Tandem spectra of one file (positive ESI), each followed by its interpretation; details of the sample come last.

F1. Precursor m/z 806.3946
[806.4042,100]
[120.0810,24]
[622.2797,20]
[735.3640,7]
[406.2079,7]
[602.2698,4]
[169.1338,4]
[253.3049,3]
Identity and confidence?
Low-mass fragments fit 169.1338 C9H17N2O+, 120.0810 C8H10N+. No confident formula. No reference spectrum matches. Observed at 139 s.

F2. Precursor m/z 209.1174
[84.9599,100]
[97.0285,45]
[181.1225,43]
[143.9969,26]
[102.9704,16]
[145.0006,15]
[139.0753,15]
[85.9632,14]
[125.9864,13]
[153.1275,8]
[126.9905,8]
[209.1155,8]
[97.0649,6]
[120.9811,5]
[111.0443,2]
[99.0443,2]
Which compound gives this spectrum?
The ion is C12H17O3+. This ion alone may not settle the call. Much of the strong signal is not assigned to this ion. Observed at 174 s.

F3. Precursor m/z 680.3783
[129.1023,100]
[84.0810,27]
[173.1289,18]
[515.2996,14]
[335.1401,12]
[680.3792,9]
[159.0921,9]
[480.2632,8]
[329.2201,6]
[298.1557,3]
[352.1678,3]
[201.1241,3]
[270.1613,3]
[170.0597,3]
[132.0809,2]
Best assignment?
Low-mass fragments fit 173.1289 C8H17N2O2+, 159.0921 C10H11N2+, 129.1023 C6H13N2O+, 84.0810 C5H10N+. No confident formula. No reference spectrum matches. Observed at 164 s.

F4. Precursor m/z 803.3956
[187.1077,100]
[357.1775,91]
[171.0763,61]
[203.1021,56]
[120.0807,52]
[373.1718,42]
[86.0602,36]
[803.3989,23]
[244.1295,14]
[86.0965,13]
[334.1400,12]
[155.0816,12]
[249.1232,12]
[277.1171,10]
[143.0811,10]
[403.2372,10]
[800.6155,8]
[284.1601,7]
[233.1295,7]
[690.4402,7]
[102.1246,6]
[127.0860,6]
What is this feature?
Low-mass fragments fit 171.0763 C7H11N2O3+, 155.0816 C7H11N2O2+, 143.0811 C6H11N2O2+, 120.0807 C8H10N+, 86.0965 C5H12N+, 86.0602 C4H8NO+. No confident formula. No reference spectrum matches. Observed at 145 s.

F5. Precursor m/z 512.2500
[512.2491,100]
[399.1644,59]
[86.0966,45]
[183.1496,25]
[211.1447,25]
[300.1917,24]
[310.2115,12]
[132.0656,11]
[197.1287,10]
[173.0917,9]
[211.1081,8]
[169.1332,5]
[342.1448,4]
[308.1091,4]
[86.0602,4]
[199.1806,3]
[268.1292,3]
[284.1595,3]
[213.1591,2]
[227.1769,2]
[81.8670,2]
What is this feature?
Ion C24H35N5NaO6+, likely [M+Na]+ of C24H35N5O6; structure open. Class: Polypeptides. This ion alone may not settle the call. (p = 0.86). Observed at 148 s.
Assigned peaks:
  86.0602 = C4H8NO+
  86.0966 = C5H12N+
  132.0656 = C5H10NO3+
  169.1332 = C9H17N2O+
  173.0917 = C7H13N2O3+
  183.1496 = C10H19N2O+
  197.1287 = C10H17N2O2+
  199.1806 = C11H23N2O+
  211.1081 = C10H15N2O3+
  211.1447 = C11H19N2O2+
  213.1591 = C11H21N2O2+
  268.1292 = C12H18N3O4+
  300.1917 = C14H26N3O4+
  342.1448 = C18H20N3O4+ (C6H15N2NaO2 lost)
  399.1644 = C18H24N4NaO5+ (C6H11NO lost)
  512.2491 = precursor

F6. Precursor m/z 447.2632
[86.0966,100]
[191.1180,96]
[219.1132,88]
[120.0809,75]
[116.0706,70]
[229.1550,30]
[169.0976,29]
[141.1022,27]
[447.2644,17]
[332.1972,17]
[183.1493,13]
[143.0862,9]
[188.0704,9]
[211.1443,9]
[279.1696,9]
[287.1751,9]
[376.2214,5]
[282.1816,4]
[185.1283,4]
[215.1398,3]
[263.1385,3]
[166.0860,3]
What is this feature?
Low-mass fragments fit 169.0976 C8H13N2O2+, 141.1022 C7H13N2O+, 120.0809 C8H10N+, 116.0706 C5H10NO2+, 86.0966 C5H12N+. Candidate ion formulas, none certain: C20H39N4O5S+ 0.14. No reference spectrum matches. Observed at 158 s.

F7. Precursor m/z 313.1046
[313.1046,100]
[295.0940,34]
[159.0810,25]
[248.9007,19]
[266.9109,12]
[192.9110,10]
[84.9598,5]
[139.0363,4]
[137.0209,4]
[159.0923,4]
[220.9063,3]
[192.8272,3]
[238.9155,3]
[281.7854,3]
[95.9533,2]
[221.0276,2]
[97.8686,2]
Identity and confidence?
Ion formula probably C16H18NaO5+. (p = 0.73). Observed at 169 s.
Assigned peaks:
  137.0209 = C5H6NaO3+ (C11H12O2 lost)
  139.0363 = C5H8NaO3+ (C11H10O2 lost)
  159.0810 = C11H11O+ (C5H7NaO4 lost)
  295.0940 = C16H16NaO4+ (H2O lost)
  313.1046 = precursor

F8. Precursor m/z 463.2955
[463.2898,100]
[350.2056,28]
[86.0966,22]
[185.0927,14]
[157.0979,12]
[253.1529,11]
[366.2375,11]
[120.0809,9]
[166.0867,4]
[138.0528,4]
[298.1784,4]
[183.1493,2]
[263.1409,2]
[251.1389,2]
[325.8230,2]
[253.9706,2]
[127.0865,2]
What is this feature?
Low-mass fragments fit 166.0867 C9H12NO2+, 127.0865 C6H11N2O+, 120.0809 C8H10N+, 86.0966 C5H12N+. No confident formula. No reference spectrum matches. Observed at 156 s.

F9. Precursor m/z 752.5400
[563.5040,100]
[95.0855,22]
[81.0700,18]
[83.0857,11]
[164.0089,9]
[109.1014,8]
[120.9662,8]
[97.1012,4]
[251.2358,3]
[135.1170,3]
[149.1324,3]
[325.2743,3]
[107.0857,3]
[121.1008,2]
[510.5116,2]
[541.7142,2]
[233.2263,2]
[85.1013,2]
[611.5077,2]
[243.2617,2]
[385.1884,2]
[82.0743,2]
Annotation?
Ion formula probably C39H79NO10P+. Observed at 335 s.
Assigned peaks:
  81.0700 = C6H9+
  83.0857 = C6H11+
  95.0855 = C7H11+
  97.1012 = C7H13+
  109.1014 = C8H13+
  563.5040 = C36H67O4+ (C3H12NO6P lost)

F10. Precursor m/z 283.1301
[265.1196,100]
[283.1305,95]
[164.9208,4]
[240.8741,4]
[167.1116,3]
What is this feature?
Ion C14H15N6O+, likely [M+H]+ of C14H14N6O; structure open. (p = 0.75). Observed at 244 s.
Assigned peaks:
  265.1196 = C14H13N6+ (H2O lost)
  283.1305 = precursor

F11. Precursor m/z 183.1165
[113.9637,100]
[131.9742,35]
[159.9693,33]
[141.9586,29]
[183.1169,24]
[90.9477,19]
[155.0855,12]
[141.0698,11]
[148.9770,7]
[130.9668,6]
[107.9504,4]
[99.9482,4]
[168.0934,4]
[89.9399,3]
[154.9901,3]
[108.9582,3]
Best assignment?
The ion is C14H15+. May be an in-source fragment. Much of the strong signal is not assigned to this ion. Observed at 244 s.

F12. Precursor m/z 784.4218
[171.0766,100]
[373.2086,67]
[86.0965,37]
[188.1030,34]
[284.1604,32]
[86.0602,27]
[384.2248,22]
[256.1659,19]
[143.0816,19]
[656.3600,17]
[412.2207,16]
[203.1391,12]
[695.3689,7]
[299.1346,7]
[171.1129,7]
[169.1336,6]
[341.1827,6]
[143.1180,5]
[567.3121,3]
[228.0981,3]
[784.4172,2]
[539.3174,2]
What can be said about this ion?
Ion C34H58N9O12+, likely [M+H]+ of C34H57N9O12; structure open. (p = 0.84). Observed at 139 s.
Assigned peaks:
  86.0602 = C4H8NO+
  86.0965 = C5H12N+
  143.0816 = C6H11N2O2+
  143.1180 = C7H15N2O+
  169.1336 = C9H17N2O+
  171.0766 = C7H11N2O3+
  171.1129 = C8H15N2O2+
  188.1030 = C7H14N3O3+
  203.1391 = C9H19N2O3+
  256.1659 = C12H22N3O3+
  284.1604 = C13H22N3O4+
  412.2207 = C19H26N9O2+
  784.4172 = precursor

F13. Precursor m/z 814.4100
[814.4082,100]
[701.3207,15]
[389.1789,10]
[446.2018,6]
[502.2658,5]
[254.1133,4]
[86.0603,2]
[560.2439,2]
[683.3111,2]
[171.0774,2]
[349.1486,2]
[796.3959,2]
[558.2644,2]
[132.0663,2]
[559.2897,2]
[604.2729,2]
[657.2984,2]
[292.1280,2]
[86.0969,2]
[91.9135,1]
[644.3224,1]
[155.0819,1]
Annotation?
Ion formula probably C36H57N9NaO11+. This ion alone may not settle the call. (p = 0.67). Observed at 134 s.
Assigned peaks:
  86.0603 = C4H8NO+
  86.0969 = C5H12N+
  132.0663 = C5H10NO3+
  155.0819 = C7H11N2O2+
  292.1280 = C13H15N7Na+
  644.3224 = C25H47N7NaO11+ (C11H10N2 lost)
  683.3111 = C30H44N8NaO9+ (C6H13NO2 lost)
  796.3959 = C36H55N9NaO10+ (H2O lost)
  814.4082 = precursor

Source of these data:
Organism or sample type: Pseudomonas sp. 1606
Acquired on: Q Exactive
Preparation in this study: Bacteria grown on solid KB agar; agar extracts analysed by LC-MS/MS on a Q Exactive.
Sample metadata: time: 48 h
Data set: Pseud Bac interaction
MassIVE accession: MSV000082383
